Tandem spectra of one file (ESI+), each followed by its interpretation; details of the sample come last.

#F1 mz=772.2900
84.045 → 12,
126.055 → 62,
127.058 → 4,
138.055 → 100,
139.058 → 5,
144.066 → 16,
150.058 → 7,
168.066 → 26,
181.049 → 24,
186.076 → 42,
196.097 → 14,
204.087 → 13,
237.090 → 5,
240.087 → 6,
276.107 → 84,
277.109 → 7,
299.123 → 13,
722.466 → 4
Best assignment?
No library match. No formula scored well. By mass alone: 144.066 C6H10NO3+, 84.045 C4H6NO+. Retention 0.5 min.

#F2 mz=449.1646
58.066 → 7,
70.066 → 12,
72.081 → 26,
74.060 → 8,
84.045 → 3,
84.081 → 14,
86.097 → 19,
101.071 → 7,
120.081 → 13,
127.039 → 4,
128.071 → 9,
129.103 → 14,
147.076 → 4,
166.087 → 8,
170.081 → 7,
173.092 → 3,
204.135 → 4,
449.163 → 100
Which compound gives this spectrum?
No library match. Formula candidates: C24H25N4O3S+ (score 0.13, explains 97%). By mass alone: 147.076 C5H11N2O3+, 129.103 C6H13N2O+, 120.081 C8H10N+, 101.071 C4H9N2O+, 86.097 C5H12N+, 84.081 C5H10N+, 84.045 C4H6NO+, 74.060 C3H8NO+, 72.081 C4H10N+, 70.066 C4H8N+, 58.066 C3H8N+. Often a marker: 120.081 (phenylalanine immonium), 86.097 (leucine or isoleucine immonium), 84.081 (lysine or pipecolate immonium); isomers are possible. Retention 0.5 min.

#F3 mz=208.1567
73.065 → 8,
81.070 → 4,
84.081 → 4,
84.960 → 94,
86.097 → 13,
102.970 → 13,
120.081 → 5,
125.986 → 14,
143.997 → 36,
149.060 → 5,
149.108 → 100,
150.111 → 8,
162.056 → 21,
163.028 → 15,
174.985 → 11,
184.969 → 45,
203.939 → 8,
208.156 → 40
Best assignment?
Ion formula probably C10H18N5+. The call may need more than this one scan. Much of the strong signal is not assigned to this ion. Retention 1.3 min.

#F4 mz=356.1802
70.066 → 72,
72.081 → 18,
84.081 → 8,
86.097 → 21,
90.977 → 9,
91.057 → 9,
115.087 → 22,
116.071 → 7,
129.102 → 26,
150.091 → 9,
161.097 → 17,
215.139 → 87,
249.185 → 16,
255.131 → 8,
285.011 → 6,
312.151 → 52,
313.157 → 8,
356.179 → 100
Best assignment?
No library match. No formula scored well. By mass alone: 116.071 C5H10NO2+, 115.087 C5H11N2O+, 86.097 C5H12N+, 84.081 C5H10N+, 72.081 C4H10N+, 70.066 C4H8N+. Often a marker: 86.097 (leucine or isoleucine immonium), 70.066 (proline immonium); isomers are possible. Retention 0.8 min.

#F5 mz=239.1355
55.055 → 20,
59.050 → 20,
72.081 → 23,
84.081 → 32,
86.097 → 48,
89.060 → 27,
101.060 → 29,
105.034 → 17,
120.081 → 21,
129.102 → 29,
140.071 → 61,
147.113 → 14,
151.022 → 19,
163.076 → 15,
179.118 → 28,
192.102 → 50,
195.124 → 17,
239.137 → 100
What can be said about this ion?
C10H20N2NaO3+; most likely C10H20N2O3 as [M+Na]+. No structure assigned. Another ion of the same compound would help confirm this. Estimated probability 0.70. Retention 1.2 min.
Peaks: 239.137 C10H20N2NaO3+ (precursor); 179.118 C10H15N2O+; 147.113 C6H15N2O2+; 140.071 C7H10NO2+; 129.102 C6H13N2O+; 120.081 C8H10N+; 105.034 C7H5O+; 101.060 C5H9O2+; 89.060 C4H9O2+; 86.097 C5H12N+; 84.081 C5H10N+; 72.081 C4H10N+; 59.050 C3H7O+; 55.055 C4H7+

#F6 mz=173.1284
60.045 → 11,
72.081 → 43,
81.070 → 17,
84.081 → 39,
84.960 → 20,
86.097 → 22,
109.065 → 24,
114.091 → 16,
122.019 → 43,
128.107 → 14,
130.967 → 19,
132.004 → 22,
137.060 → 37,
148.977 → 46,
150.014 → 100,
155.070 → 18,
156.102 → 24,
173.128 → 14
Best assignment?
C8H17N2O2+; most likely C8H16N2O2 as [M+H]+. No structure assigned. Much of the strong signal is not assigned to this ion. Retention 0.6 min.

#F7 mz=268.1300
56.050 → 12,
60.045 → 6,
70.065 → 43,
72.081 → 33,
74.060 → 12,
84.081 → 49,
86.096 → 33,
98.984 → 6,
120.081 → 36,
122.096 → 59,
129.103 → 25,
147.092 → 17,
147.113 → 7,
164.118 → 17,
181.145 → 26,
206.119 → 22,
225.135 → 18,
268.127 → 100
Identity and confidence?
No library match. Formula candidates: C12H18N3O4+ (score 0.09, explains 87%). By mass alone: 164.118 C9H14N3+, 147.092 C9H11N2+, 129.103 C6H13N2O+, 122.096 C8H12N+, 120.081 C8H10N+, 86.096 C5H12N+, 84.081 C5H10N+, 74.060 C3H8NO+, 72.081 C4H10N+, 70.065 C4H8N+, 60.045 C2H6NO+, 56.050 C3H6N+. Often a marker: 120.081 (phenylalanine immonium), 86.096 (leucine or isoleucine immonium), 84.081 (lysine or pipecolate immonium); isomers are possible. Retention 0.8 min.

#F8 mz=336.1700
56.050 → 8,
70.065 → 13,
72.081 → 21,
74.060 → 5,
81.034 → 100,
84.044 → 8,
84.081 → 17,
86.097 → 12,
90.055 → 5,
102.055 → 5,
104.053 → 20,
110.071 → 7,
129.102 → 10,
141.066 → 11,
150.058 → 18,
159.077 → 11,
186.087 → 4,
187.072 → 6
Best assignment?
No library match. Formula candidates: C12H26N5O4S+ (score 0.21, explains 100%). By mass alone: 141.066 C6H9N2O2+, 90.055 C3H8NO2+, 86.097 C5H12N+, 84.081 C5H10N+, 84.044 C4H6NO+, 81.034 C5H5O+, 72.081 C4H10N+, 70.065 C4H8N+, 56.050 C3H6N+. Often a marker: 84.081 (lysine or pipecolate immonium); isomers are possible. Retention 0.5 min.

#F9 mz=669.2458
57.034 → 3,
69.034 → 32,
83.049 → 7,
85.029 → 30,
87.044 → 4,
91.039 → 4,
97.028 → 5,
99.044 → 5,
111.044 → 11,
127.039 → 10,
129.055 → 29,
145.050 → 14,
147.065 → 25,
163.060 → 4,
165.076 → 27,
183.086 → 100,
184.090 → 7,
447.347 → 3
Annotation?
Ion formula probably C24H45O21+. Another ion of the same compound would help confirm this. Estimated probability 0.61. Retention 0.3 min.
Peaks: 183.086 C6H15O6+; 165.076 C6H13O5+; 163.060 C6H11O5+; 147.065 C6H11O4+; 145.050 C6H9O4+; 129.055 C6H9O3+; 127.039 C6H7O3+; 111.044 C6H7O2+; 99.044 C5H7O2+; 97.028 C5H5O2+; 87.044 C4H7O2+; 85.029 C4H5O2+; 83.049 C5H7O+; 69.034 C4H5O+

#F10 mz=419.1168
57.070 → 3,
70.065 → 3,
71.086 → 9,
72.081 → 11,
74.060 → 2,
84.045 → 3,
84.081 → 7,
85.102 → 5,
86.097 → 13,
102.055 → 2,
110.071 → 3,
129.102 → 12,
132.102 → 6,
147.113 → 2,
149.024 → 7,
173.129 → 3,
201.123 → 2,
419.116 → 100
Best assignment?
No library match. Formula candidates: C22H19N4O3S+ (score 0.12, explains 100%). By mass alone: 147.113 C6H15N2O2+, 110.071 C5H8N3+, 102.055 C4H8NO2+, 86.097 C5H12N+, 85.102 C6H13+, 84.081 C5H10N+, 84.045 C4H6NO+, 74.060 C3H8NO+, 72.081 C4H10N+, 71.086 C5H11+, 70.065 C4H8N+, 57.070 C4H9+. Often a marker: 110.071 (histidine immonium), 86.097 (leucine or isoleucine immonium), 84.081 (lysine or pipecolate immonium); isomers are possible. Retention 0.4 min.

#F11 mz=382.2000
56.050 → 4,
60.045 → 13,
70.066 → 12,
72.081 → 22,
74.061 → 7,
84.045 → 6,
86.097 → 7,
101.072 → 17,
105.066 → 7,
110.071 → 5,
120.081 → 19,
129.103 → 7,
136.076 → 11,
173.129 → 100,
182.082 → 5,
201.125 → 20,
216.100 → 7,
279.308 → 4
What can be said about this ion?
Ion formula probably C18H28N3O6+. This scan alone may not settle the call. Estimated probability 0.70. Retention 1.1 min.
Ranked candidates for C18H27N3O6 [M+H]+: 0.13 Thr-Val-Tyr, CC(C)C(NC(=O)C(N)C(C)O)C(=O)NC(Cc1ccc(O)cc1)C(=O)O; 0.03 Val-Thr-Tyr, CC(C)C(N)C(=O)NC(C(=O)NC(Cc1ccc(O)cc1)C(=O)O)C(C)O; 0.03 Ser-Ile-Tyr, CCC(C)C(NC(=O)C(N)CO)C(=O)NC(Cc1ccc(O)cc1)C(=O)O; 0.81 other
Peaks: 182.082 C9H12NO3+; 173.129 C8H17N2O2+; 136.076 C8H10NO+; 129.103 C6H13N2O+; 120.081 C8H10N+; 110.071 C5H8N3+; 105.066 C3H9N2O2+; 101.072 C4H9N2O+; 86.097 C5H12N+; 84.045 C4H6NO+; 74.061 C3H8NO+; 72.081 C4H10N+; 70.066 C4H8N+; 60.045 C2H6NO+

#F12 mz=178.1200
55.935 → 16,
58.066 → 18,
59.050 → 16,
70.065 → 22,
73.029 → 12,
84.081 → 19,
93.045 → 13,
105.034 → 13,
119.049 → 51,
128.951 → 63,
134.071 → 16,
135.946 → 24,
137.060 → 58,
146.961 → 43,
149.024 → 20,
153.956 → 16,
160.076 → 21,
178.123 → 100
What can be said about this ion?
C11H16NO+; most likely C11H15NO as [M+H]+. No structure assigned. Much of the strong signal is not assigned to this ion. Retention 0.7 min.

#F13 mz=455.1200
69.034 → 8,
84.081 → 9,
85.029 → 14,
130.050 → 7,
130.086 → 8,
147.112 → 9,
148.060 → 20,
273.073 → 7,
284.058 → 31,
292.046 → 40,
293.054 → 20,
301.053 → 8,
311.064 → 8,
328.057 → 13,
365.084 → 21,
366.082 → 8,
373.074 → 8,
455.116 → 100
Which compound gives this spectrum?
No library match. Formula candidates: C21H19N4O8+ (score 0.14, explains 96%). By mass alone: 147.112 C6H15N2O2+, 130.050 C5H8NO3+, 85.029 C4H5O2+, 84.081 C5H10N+, 69.034 C4H5O+. Often a marker: 84.081 (lysine or pipecolate immonium); isomers are possible. Retention 0.3 min.

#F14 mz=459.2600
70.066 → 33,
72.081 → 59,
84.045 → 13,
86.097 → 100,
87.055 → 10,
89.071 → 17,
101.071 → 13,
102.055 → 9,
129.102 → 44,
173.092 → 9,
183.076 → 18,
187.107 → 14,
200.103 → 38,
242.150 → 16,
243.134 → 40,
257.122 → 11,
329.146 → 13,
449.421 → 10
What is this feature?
Ion formula probably C24H35N4O5+. The call may need more than this one scan. Estimated probability 0.57. Retention 1.3 min.
Ranked candidates for C24H34N4O5 [M+H]+: 0.12 CC(C)C(N)C(=O)N1CCCC1C(=O)N1CCCC1C(=O)NC(Cc1ccccc1)C(=O)O (in silico); 0.88 other
Peaks: 243.134 C11H19N2O4+; 242.150 C11H20N3O3+; 200.103 C8H14N3O3+; 187.107 C8H15N2O3+; 183.076 C8H11N2O3+; 173.092 C7H13N2O3+; 129.102 C6H13N2O+; 102.055 C4H8NO2+; 101.071 C4H9N2O+; 89.071 C3H9N2O+; 87.055 C3H7N2O+; 86.097 C5H12N+; 84.045 C4H6NO+; 72.081 C4H10N+; 70.066 C4H8N+

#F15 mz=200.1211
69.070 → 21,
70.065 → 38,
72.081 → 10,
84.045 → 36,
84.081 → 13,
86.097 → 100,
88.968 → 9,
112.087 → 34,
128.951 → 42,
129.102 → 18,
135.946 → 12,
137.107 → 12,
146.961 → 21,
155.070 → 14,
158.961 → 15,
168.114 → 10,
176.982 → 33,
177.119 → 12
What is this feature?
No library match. No formula scored well. By mass alone: 137.107 C8H13N2+, 112.087 C5H10N3+, 86.097 C5H12N+, 84.081 C5H10N+, 72.081 C4H10N+, 70.065 C4H8N+, 69.070 C5H9+. Often a marker: 86.097 (leucine or isoleucine immonium), 70.065 (proline immonium); isomers are possible. Retention 0.7 min.

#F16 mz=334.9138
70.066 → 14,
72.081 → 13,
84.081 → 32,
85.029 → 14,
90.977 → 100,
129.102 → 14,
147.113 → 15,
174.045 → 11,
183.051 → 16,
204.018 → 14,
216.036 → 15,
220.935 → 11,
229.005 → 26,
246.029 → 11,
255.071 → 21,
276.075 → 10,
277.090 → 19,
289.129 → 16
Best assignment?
Likely inorganic or metal-containing ion. This scan alone may not settle the call. Estimated probability 0.77. Retention 0.3 min.

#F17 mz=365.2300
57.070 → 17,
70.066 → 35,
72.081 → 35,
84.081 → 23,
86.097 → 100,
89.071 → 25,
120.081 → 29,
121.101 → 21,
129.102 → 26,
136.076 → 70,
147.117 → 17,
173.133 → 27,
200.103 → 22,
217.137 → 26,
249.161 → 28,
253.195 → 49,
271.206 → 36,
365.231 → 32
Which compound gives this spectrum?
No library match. No formula scored well. By mass alone: 173.133 C13H17+, 147.117 C11H15+, 136.076 C8H10NO+, 121.101 C9H13+, 120.081 C8H10N+, 89.071 C3H9N2O+, 86.097 C5H12N+, 84.081 C5H10N+, 72.081 C4H10N+, 70.066 C4H8N+, 57.070 C4H9+. Often a marker: 136.076 (tyrosine immonium), 120.081 (phenylalanine immonium), 86.097 (leucine or isoleucine immonium); isomers are possible. Retention 1.4 min.

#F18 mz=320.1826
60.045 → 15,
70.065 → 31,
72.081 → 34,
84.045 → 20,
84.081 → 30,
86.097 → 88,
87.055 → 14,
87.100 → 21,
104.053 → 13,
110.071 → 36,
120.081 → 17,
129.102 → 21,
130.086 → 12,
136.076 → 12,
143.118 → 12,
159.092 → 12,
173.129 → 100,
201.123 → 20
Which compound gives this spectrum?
C13H26N3O6+; most likely C13H25N3O6 as [M+H]+. No structure assigned. This scan alone may not settle the call. Estimated probability 0.86. Retention 0.6 min.
Ranked candidates for C13H25N3O6 [M+H]+: 0.09 Ser-Thr-Ile, CCC(C)C(NC(=O)C(NC(=O)C(N)CO)C(C)O)C(=O)O; 0.08 Ser-Thr-Leu, CC(C)CC(NC(=O)C(NC(=O)C(N)CO)C(C)O)C(=O)O; 0.83 other
Peaks: 201.123 C9H17N2O3+; 173.129 C8H17N2O2+; 159.092 C10H11N2+; 143.118 C7H15N2O+; 136.076 C8H10NO+; 130.086 C6H12NO2+; 129.102 C6H13N2O+; 120.081 C8H10N+; 110.071 C5H8N3+; 87.055 C3H7N2O+; 86.097 C5H12N+; 84.081 C5H10N+; 84.045 C4H6NO+; 72.081 C4H10N+; 70.065 C4H8N+; 60.045 C2H6NO+

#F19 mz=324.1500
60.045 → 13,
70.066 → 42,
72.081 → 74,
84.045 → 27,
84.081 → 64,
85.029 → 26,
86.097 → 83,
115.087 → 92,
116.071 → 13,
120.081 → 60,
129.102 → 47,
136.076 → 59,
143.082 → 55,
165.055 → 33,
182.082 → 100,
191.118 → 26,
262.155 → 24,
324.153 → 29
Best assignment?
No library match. No formula scored well. By mass alone: 143.082 C6H11N2O2+, 120.081 C8H10N+, 116.071 C5H10NO2+, 115.087 C5H11N2O+, 86.097 C5H12N+, 85.029 C4H5O2+, 84.081 C5H10N+, 84.045 C4H6NO+, 72.081 C4H10N+, 70.066 C4H8N+, 60.045 C2H6NO+. Often a marker: 120.081 (phenylalanine immonium), 86.097 (leucine or isoleucine immonium), 84.081 (lysine or pipecolate immonium); isomers are possible. Retention 0.7 min.

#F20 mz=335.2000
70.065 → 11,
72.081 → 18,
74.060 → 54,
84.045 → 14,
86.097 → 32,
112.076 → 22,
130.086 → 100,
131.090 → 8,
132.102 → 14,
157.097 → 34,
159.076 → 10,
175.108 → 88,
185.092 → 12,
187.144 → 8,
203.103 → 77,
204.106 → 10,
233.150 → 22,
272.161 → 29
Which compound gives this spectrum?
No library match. Formula candidates: C15H31N2O4S+ (score 0.41, explains 95%). By mass alone: 159.076 C6H11N2O3+, 157.097 C7H13N2O2+, 130.086 C6H12NO2+, 86.097 C5H12N+, 84.045 C4H6NO+, 74.060 C3H8NO+, 72.081 C4H10N+, 70.065 C4H8N+. Often a marker: 86.097 (leucine or isoleucine immonium); isomers are possible. Retention 1.2 min.

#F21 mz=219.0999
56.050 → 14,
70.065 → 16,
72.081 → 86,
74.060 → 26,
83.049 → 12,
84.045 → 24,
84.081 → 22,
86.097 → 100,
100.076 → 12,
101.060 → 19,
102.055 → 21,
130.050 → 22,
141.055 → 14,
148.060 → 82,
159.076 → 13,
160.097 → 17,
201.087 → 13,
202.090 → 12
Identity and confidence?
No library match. No formula scored well. By mass alone: 86.097 C5H12N+, 84.081 C5H10N+, 84.045 C4H6NO+, 83.049 C5H7O+, 74.060 C3H8NO+, 72.081 C4H10N+, 70.065 C4H8N+, 56.050 C3H6N+. Often a marker: 86.097 (leucine or isoleucine immonium), 84.081 (lysine or pipecolate immonium), 84.045 (glutamate or glutamine fragment); isomers are possible. Retention 0.4 min.

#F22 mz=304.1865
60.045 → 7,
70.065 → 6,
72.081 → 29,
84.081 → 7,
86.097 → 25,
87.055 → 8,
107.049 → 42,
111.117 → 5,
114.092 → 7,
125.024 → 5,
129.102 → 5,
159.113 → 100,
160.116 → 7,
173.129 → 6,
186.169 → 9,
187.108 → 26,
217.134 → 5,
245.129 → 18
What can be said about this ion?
C13H26N3O5+; most likely C13H25N3O5 as [M+H]+. No structure assigned. Estimated probability 0.89. Retention 0.9 min.
Peaks: 187.108 C8H15N2O3+; 173.129 C8H17N2O2+; 159.113 C7H15N2O2+; 129.102 C6H13N2O+; 125.024 C6H5O3+; 114.092 C6H12NO+; 111.117 C8H15+; 107.049 C7H7O+; 87.055 C3H7N2O+; 86.097 C5H12N+; 84.081 C5H10N+; 72.081 C4H10N+; 70.065 C4H8N+; 60.045 C2H6NO+

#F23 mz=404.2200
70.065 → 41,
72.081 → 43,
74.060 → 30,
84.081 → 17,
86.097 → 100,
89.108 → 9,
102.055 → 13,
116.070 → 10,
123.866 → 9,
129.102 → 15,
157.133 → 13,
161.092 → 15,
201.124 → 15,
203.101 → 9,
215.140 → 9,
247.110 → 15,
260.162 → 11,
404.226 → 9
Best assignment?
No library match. No formula scored well. By mass alone: 161.092 C6H13N2O3+, 116.070 C5H10NO2+, 102.055 C4H8NO2+, 89.108 C4H13N2+, 86.097 C5H12N+, 84.081 C5H10N+, 74.060 C3H8NO+, 72.081 C4H10N+, 70.065 C4H8N+. Often a marker: 86.097 (leucine or isoleucine immonium), 84.081 (lysine or pipecolate immonium), 70.065 (proline immonium); isomers are possible. Retention 0.8 min.

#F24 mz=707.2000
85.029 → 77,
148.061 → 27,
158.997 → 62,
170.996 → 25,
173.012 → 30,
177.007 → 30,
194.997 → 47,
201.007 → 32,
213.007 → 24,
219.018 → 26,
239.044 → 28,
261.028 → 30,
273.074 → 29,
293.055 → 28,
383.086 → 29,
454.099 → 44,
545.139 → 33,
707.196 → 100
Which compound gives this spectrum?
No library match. No formula scored well. By mass alone: 85.029 C4H5O2+. Retention 0.3 min.

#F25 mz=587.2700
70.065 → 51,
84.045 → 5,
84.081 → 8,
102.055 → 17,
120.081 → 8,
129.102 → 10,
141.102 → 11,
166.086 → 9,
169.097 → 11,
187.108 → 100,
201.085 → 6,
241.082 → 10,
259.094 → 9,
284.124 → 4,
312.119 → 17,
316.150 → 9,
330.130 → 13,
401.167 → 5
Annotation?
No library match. No formula scored well. By mass alone: 120.081 C8H10N+, 102.055 C4H8NO2+, 84.081 C5H10N+, 70.065 C4H8N+. Often a marker: 70.065 (proline immonium); isomers are possible. Retention 0.5 min.

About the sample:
Organism: Rattus norvegicus
MS platform: Q Exactive
Material: feces
Data set: ONR RatStudy
Accession: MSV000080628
